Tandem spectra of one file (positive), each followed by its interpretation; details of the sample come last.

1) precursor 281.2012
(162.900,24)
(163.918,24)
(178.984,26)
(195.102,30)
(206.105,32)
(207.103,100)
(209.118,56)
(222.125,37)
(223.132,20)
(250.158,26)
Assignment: Ion C19H25N2+, likely [M+H]+ of C19H24N2; structure open. Some main peaks are unassigned, so the spectrum may be mixed. RT 4.4 min.

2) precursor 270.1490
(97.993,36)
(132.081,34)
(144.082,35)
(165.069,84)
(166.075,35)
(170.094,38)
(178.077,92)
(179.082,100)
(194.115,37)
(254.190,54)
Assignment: Ion C17H20NO2+, likely [M+H]+ of C17H19NO2; structure open. Some main peaks are unassigned, so the spectrum may be mixed. RT 3.7 min.

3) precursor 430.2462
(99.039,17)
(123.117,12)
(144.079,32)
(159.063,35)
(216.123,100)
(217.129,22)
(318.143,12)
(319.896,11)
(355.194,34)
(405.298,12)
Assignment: Likely COC(=O)CCC(=O)OCCN1C(C)(C)CC(OC(=O)CCC(=O)OC)CC1(C)C (C21H35NO8, [M+H]+). A better scan would help confirm this. RT 3.4 min.
Possible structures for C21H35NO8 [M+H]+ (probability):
- 0.73 COC(=O)CCC(=O)OCCN1C(C)(C)CC(OC(=O)CCC(=O)OC)CC1(C)C
- 0.27 something else
Peak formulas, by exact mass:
- 123.117: C9H15+
- 144.079: C10H10N+
- 159.063: C7H11O4+ (*CCOC(=O)CCC(=O)OC)
- 216.123: C10H18NO4+

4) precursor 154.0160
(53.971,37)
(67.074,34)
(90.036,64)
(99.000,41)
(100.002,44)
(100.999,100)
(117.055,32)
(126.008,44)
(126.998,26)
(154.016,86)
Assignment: Ion formula probably C6H5ClN3+. Some main peaks are unassigned, so the spectrum may be mixed. RT 3.7 min.

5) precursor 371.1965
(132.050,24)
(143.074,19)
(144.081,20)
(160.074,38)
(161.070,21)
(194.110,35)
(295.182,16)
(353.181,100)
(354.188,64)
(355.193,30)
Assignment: Ion formula probably C21H27N2O4+. A better scan would help confirm this. RT 3.5 min.
Peak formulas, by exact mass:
- 144.081: C10H10N+
- 160.074: C10H10NO+
- 161.070: C9H9N2O+
- 295.182: C19H23N2O+ loss of C2H4O3
- 353.181: C21H25N2O3+ loss of H2O

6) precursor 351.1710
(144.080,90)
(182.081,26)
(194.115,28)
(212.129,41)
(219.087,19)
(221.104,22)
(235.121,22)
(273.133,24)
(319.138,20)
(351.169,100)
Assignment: Likely O=C(O)C1=CCCN(CCON=C(c2ccccc2)c2ccccc2)C1 (C21H22N2O3, [M+H]+). A better scan would help confirm this. RT 3.4 min.
Possible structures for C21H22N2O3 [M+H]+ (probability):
- 0.89 O=C(O)C1=CCCN(CCON=C(c2ccccc2)c2ccccc2)C1
- 0.11 something else
Peak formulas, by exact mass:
- 144.080: C10H10N+
- 182.081: C9H12NO3+
- 212.129: C11H18NO3+
- 235.121: C16H15N2+
- 351.169: C21H23N2O3+ (precursor)

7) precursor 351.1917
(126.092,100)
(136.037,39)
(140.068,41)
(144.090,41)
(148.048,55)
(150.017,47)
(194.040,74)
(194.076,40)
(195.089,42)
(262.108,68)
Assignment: Ion C18H27N2O5+, likely [M+H]+ of C18H26N2O5; structure open. A better scan would help confirm this. RT 4.2 min.
Peak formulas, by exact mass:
- 126.092: C7H12NO+
- 150.017: C7H4NO3+
- 262.108: C14H16NO4+ loss of C4H11NO

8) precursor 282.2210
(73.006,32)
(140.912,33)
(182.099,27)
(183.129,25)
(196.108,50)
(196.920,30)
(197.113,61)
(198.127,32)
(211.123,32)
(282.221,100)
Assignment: Ion formula probably C20H28N+. A better scan would help confirm this. Some main peaks are unassigned, so the spectrum may be mixed. RT 4.9 min.

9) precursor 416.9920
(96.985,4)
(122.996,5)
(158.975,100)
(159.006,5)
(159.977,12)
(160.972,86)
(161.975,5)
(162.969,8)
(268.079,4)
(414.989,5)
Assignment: Likely inorganic or metal-containing ion. RT 4.8 min.

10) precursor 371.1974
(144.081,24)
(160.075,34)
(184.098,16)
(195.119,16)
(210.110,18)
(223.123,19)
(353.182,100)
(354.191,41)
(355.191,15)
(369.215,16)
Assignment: Ion formula probably C21H27N2O4+. RT 3.5 min.
Peak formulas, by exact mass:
- 144.081: C10H10N+
- 160.075: C10H10NO+
- 184.098: C9H14NO3+
- 210.110: C11H16NO3+
- 223.123: C15H15N2+
- 353.182: C21H25N2O3+ loss of H2O

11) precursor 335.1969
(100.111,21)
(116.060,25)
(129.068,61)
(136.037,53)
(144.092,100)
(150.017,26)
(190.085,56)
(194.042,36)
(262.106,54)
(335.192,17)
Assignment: Tentatively Nitrocaramiphen, CCN(CC)CCOC(=O)C1(c2ccc([N+](=O)[O-])cc2)CCCC1 (C18H26N2O4, [M+H]+). RT 4.0 min.
Possible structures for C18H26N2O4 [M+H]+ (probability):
- 0.59 Nitrocaramiphen, CCN(CC)CCOC(=O)C1(c2ccc([N+](=O)[O-])cc2)CCCC1
- 0.41 something else
Peak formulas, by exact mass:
- 100.111: C6H14N+
- 129.068: C10H9+
- 136.037: C7H6NO2+
- 150.017: C7H4NO3+
- 190.085: C11H12NO2+
- 194.042: C9H8NO4+
- 262.106: C14H16NO4+ loss of C4H11N
- 335.192: C18H27N2O4+ (precursor)

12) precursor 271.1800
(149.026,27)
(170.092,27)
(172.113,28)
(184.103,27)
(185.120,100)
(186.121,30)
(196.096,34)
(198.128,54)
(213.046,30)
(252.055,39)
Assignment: Ion formula probably C17H23N2O+. A better scan would help confirm this. Some main peaks are unassigned, so the spectrum may be mixed. RT 3.3 min.

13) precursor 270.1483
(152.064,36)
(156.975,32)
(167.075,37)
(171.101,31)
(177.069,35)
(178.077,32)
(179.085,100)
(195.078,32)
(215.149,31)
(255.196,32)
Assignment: Ion C17H20NO2+, likely [M+H]+ of C17H19NO2; structure open. Some main peaks are unassigned, so the spectrum may be mixed. RT 3.7 min.

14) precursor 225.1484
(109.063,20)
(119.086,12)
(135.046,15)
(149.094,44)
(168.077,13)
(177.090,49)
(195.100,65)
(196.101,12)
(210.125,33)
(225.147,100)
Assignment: Ion formula probably C13H21O3+. A better scan would help confirm this. RT 4.7 min.
Peak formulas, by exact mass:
- 109.063: C7H9O+
- 119.086: C9H11+
- 177.090: C11H13O2+ loss of C2H8O
- 195.100: C11H15O3+ loss of C2H6
- 225.147: C13H21O3+ (precursor)

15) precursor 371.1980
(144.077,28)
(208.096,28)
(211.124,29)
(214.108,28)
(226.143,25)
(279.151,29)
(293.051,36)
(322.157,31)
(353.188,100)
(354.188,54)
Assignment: Ion formula probably C21H27N2O4+. A better scan would help confirm this. RT 3.6 min.
Peak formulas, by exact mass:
- 208.096: C11H14NO3+
- 211.124: C14H15N2+
- 214.108: C10H16NO4+
- 226.143: C12H20NO3+
- 279.151: C18H19N2O+ loss of C3H8O3
- 353.188: C21H25N2O3+ loss of H2O

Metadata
Acquired on: maXis
Preparation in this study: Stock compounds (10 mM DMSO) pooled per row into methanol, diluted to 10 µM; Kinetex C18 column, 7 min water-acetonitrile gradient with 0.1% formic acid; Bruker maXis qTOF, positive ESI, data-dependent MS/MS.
Dose: 10 µM
Run type: standard
Extract: methanol
Title: NIH Pharmacologically Active Library
